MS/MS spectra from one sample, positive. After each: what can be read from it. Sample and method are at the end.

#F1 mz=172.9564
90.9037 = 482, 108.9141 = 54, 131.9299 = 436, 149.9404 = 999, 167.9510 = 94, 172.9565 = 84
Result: Reads as inorganic or metal-containing ion. Confidence 0.80. tR 9.0 min.

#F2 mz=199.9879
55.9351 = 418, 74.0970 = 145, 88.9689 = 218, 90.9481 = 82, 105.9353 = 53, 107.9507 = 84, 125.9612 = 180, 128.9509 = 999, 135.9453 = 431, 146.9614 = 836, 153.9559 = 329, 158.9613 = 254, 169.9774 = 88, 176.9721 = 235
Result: Reads as inorganic or metal-containing ion. Confidence 0.80. tR 9.0 min.

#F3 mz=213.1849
55.0549 = 192 C4H7+, 67.0548 = 194 C5H7+, 69.0704 = 208 C5H9+, 71.0497 = 191 C4H7O+, 81.0704 = 674 C6H9+, 83.0860 = 271 C6H11+, 93.0705 = 220 C7H9+, 95.0859 = 999 C7H11+, 107.0857 = 218 C8H11+, 109.1014 = 209 C8H13+, 121.1016 = 326, 135.1167 = 263 C10H15+ (loss of C3H10O2), 149.9406 = 256, 213.1846 = 844 C13H25O2+ (precursor)
Result: C13H25O2+; most likely C13H24O2 as [M+H]+. No structure assigned. Confidence 0.90. tR 9.0 min.

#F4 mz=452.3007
57.0707 = 124 C4H9+, 74.0970 = 999 C4H12N+, 91.9186 = 49, 161.9716 = 49, 196.9302 = 55, 269.2664 = 148, 270.2874 = 59, 305.3629 = 54
Result: Ion formula probably C25H42NO6+. This scan alone may not settle the call. Confidence 0.84. tR 9.0 min.

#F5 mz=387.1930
57.0706 = 179 C4H9+, 71.0498 = 158 C4H7O+, 83.0497 = 265 C5H7O+, 101.0600 = 106 C5H9O2+, 175.0155 = 999, 227.0470 = 62, 231.0781 = 132, 275.0677 = 179 C13H11N2O5+, 331.1302 = 856 C17H19N2O5+ (loss of C4H8), 387.1931 = 46 C21H27N2O5+ (precursor)
Result: Ion formula probably C21H27N2O5+. Confidence 0.75. tR 9.1 min.

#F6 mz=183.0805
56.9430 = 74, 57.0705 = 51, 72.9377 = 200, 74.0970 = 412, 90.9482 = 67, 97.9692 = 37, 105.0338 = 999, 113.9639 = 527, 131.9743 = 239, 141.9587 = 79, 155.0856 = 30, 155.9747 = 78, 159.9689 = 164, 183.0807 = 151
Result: Ion formula C13H11O+; adduct and structure open. This scan alone may not settle the call. Some main peaks are unassigned, so the spectrum may be mixed. tR 9.1 min.

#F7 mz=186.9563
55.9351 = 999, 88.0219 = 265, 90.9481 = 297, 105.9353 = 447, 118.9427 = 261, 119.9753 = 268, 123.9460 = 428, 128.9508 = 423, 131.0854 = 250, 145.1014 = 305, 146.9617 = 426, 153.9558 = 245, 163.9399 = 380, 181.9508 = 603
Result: Reads as inorganic or metal-containing ion. Confidence 0.80. tR 9.1 min.

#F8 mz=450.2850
57.0706 = 112 C4H9+, 74.0971 = 999 C4H12N+, 118.9517 = 49, 159.1937 = 40, 234.2908 = 39, 234.8540 = 43, 295.8420 = 46, 303.3198 = 51
Result: Ion formula probably C25H40NO6+. This scan alone may not settle the call. Confidence 0.70. tR 9.2 min.

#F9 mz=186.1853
55.9352 = 27, 57.0706 = 131 C4H9+, 71.0861 = 23 C5H11+, 74.0607 = 55 C3H8NO+, 88.0761 = 206 C4H10NO+ (loss of C7H14), 102.0916 = 119 C5H12NO+ (loss of C6H12), 116.1074 = 33 C6H14NO+ (loss of C5H10), 118.9431 = 24, 126.9718 = 26, 128.9509 = 30, 140.9513 = 86, 162.9491 = 31, 181.9507 = 21, 186.1852 = 999 C11H24NO+ (precursor)
Result: Likely undecanamide, CCCCCCCCCCC(N)=O or a close isomer (C11H23NO, [M+H]+). Likely class: Fatty Acyls. Confidence 0.70. tR 9.2 min.
Chance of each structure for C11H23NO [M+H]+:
  0.70 undecanamide, CCCCCCCCCCC(N)=O
  0.30 not listed

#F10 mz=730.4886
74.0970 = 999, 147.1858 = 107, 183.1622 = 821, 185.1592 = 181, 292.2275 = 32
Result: By mass alone: 74.0970 C4H12N+. Ranked ion formulas (unconfirmed): C42H68NO9+ (59% of fragment height). If right, neutral C42H67NO9, [M+H]+. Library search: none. tR 9.2 min.

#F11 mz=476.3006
57.0705 = 124 C4H9+, 74.0970 = 999, 125.0923 = 48, 131.1015 = 45, 218.9881 = 112, 219.0139 = 99, 223.1745 = 52, 303.3254 = 61, 334.8083 = 52, 368.6994 = 53
Result: Ion formula probably C27H42NO6+. This scan alone may not settle the call. Confidence 0.77. tR 9.2 min.

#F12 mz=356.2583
57.0705 = 104 C4H9+, 74.0970 = 999 C4H12N+, 86.9995 = 39, 115.0258 = 33, 147.1024 = 38, 333.6624 = 41
Result: Ion formula probably C23H34NO2+. Confidence 0.65. tR 9.2 min.

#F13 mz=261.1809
59.0372 = 435, 69.0706 = 120 C5H9+, 72.0450 = 999 C3H6NO+, 86.0605 = 325 C4H8NO+, 98.0729 = 198, 100.0760 = 105 C5H10NO+, 105.0703 = 103 C8H9+, 114.0915 = 201 C6H12NO+, 128.1071 = 463 C7H14NO+, 142.1225 = 371 C8H16NO+, 159.1166 = 100, 185.1775 = 202, 201.1269 = 111, 261.1844 = 91 C12H25N2O4+ (precursor)
Result: C12H25N2O4+; most likely C12H24N2O4 as [M+H]+. No structure assigned. Confidence 0.88. tR 9.2 min.

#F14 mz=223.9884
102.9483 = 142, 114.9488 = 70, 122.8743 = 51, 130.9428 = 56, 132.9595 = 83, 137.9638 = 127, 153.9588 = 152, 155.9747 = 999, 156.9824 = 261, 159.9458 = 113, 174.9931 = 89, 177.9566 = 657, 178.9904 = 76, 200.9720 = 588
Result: Reads as inorganic or metal-containing ion. Confidence 0.80. tR 9.2 min.

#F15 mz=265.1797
57.0706 = 999 C4H9+, 89.9239 = 68, 95.0858 = 65 C7H11+, 107.0857 = 62 C8H11+, 135.0802 = 62 C9H11O+, 145.1005 = 70, 149.0956 = 55 C10H13O+, 191.1064 = 139 C12H15O2+ (loss of C4H10O), 205.1228 = 88 C13H17O2+ (loss of C3H8O), 219.1742 = 92 C15H23O+ (loss of CH2O2), 222.1029 = 91, 237.1266 = 129, 265.1813 = 394 C16H25O3+ (precursor)
Result: C16H25O3+; most likely C16H24O3 as [M+H]+. No structure assigned. Confidence 0.90. tR 9.3 min.
Chance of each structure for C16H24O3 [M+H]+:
  0.13 2-(3,5-ditert-butyl-4-hydroxyphenyl)acetic acid, CC(C)(C)c1cc(CC(=O)O)cc(C(C)(C)C)c1O
  0.03 1-(3,5-ditert-butyl-4-hydroxyphenyl)-2-hydroxyethanone, CC(C)(C)c1cc(C(=O)CO)cc(C(C)(C)C)c1O (in silico)
  0.84 not listed

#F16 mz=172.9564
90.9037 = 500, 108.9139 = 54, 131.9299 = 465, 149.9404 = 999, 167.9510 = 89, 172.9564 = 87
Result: Reads as inorganic or metal-containing ion. Confidence 0.80. tR 9.3 min.

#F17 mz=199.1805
55.0549 = 64 C4H7+, 55.9351 = 37, 69.0705 = 56 C5H9+, 72.0451 = 58 C3H6NO+, 74.0970 = 999 C4H12N+, 83.0861 = 114 C6H11+, 100.0761 = 316 C5H10NO+ (loss of C6H13N), 128.9509 = 64, 143.0858 = 46, 146.9617 = 57, 153.9557 = 39, 157.1013 = 53, 171.1171 = 63, 199.1802 = 210 C11H23N2O+ (precursor)
Result: [M+H]+ of C11H22N2O; a weak lead is 3-cyclohexyl-1,1-diethylurea, CCN(CC)C(=O)NC1CCCCC1 or something close to it. Likely class: Organic carbonic acids and derivatives. Confidence 0.50. tR 9.3 min.
Chance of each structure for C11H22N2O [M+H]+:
  0.41 3-cyclohexyl-1,1-diethylurea, CCN(CC)C(=O)NC1CCCCC1
  0.59 not listed

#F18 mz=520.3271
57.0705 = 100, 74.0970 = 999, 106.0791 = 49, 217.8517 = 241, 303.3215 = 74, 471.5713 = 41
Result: By mass alone: 74.0970 C4H12N+, 57.0705 C4H9+. Ranked ion formulas (unconfirmed): C29H46NO7+ (53% of fragment height). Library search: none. tR 9.4 min.

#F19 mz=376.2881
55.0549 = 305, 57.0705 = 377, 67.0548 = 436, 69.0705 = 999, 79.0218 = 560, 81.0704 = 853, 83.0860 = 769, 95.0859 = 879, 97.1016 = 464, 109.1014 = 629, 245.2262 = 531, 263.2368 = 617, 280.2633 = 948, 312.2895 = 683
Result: Ranked ion formulas (unconfirmed): C20H42NO3S+ (89% of fragment height). If right, neutral C20H41NO3S, [M+H]+. Under C20H42NO3S+: fragments: 280.2633 C18H34NO+, 263.2368 C18H31O+, 245.2262 C18H29+, 109.1014 C8H13+, 97.1016 C7H13+, 95.0859 C7H11+, 83.0860 C6H11+, 81.0704 C6H9+, 79.0218 C2H7OS+, 69.0705 C5H9+, 67.0548 C5H7+, 57.0705 C4H9+, 55.0549 C4H7+. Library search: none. tR 9.4 min.

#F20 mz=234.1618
55.0550 = 358 C4H7+, 57.0705 = 328 C4H9+, 69.0705 = 509 C5H9+, 81.0705 = 270 C6H9+, 83.0861 = 999 C6H11+, 97.0653 = 220 C6H9O+, 97.1016 = 639 C7H13+, 100.0761 = 252 C5H10NO+, 114.0917 = 245 C6H12NO+, 121.1015 = 209 C9H13+, 163.1481 = 480, 181.1584 = 222, 198.1850 = 259 C12H24NO+ (loss of HCl), 234.1620 = 998 C12H25ClNO+ (precursor)
Result: Ion formula probably C12H25ClNO+. Confidence 0.54. tR 9.4 min.
Chance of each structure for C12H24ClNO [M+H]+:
  0.37 12-chlorododecanamide, NC(=O)CCCCCCCCCCCCl
  0.63 not listed

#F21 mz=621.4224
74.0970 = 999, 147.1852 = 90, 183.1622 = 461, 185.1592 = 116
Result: By mass alone: 74.0970 C4H12N+. Ranked ion formulas (unconfirmed): C33H57N4O7+ (60% of fragment height). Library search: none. tR 9.4 min.

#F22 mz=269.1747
57.0706 = 147 C4H9+, 73.0654 = 79 C4H9O+, 95.0858 = 105 C7H11+, 109.1015 = 260 C8H13+, 135.0806 = 141 C9H11O+, 137.0961 = 109 C9H13O+, 139.0755 = 156 C8H11O2+, 149.1324 = 153 C11H17+, 151.1480 = 165 C11H19+, 167.1430 = 109 C11H19O+, 191.1437 = 91 C13H19O+ (loss of C2H6O3), 193.1591 = 91 C13H21O+ (loss of C2H4O3), 195.1380 = 999 C12H19O2+ (loss of C3H6O2), 241.1011 = 110
Result: C15H25O4+; most likely C15H24O4 as [M+H]+. No structure assigned. Confidence 0.89. tR 9.4 min.

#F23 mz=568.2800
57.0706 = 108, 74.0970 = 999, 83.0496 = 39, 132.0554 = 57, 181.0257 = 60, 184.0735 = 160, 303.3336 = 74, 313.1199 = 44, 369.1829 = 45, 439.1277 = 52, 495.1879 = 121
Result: By mass alone: 74.0970 C4H12N+, 57.0706 C4H9+. No formula scored well. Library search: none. tR 9.4 min.

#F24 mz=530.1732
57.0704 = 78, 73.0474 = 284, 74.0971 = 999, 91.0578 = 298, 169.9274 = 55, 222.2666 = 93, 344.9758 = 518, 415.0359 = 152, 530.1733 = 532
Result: By mass alone: 74.0971 C4H12N+, 57.0704 C4H9+. No formula scored well. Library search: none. tR 9.5 min.

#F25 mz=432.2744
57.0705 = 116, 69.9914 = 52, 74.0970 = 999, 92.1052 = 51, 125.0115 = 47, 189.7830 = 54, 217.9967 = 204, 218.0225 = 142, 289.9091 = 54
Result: By mass alone: 74.0970 C4H12N+, 57.0705 C4H9+. No formula scored well. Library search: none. tR 9.5 min.

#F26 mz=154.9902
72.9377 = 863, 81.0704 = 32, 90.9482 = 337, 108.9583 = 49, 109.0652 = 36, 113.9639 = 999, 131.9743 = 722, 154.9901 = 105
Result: Reads as inorganic or metal-containing ion. Confidence 0.80. tR 9.5 min.

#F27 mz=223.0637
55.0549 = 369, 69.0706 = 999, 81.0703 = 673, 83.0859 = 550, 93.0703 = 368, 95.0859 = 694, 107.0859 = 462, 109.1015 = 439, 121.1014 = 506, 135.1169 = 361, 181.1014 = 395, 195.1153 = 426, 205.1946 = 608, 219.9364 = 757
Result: By mass alone: 107.0859 C8H11+, 95.0859 C7H11+, 93.0703 C7H9+, 83.0859 C6H11+, 81.0703 C6H9+. No formula scored well. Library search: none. tR 9.5 min.

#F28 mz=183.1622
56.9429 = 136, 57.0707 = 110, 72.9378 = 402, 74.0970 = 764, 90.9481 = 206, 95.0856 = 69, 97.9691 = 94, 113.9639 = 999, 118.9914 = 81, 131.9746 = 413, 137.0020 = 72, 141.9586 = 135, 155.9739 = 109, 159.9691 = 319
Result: By mass alone: 74.0970 C4H12N+. No formula scored well. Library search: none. tR 9.5 min.

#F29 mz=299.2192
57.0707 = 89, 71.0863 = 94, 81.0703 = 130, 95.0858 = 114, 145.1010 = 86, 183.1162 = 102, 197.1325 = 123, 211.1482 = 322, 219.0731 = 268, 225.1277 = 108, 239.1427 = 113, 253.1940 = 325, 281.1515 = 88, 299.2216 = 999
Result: Ion formula C15H32NaO4+; adduct and structure open. This ion alone may not settle the call. tR 9.6 min.

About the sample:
Source given for the study: environmental samples
Instrument: Q Exactive
Setting: CTD cast seawater
Method: LC-MS/MS positive mode, Q Exactive
Material: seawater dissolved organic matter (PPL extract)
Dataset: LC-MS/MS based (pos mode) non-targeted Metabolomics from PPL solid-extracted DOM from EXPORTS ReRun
Keywords: dom, EXPORTS, Marine Metabolomics
Repository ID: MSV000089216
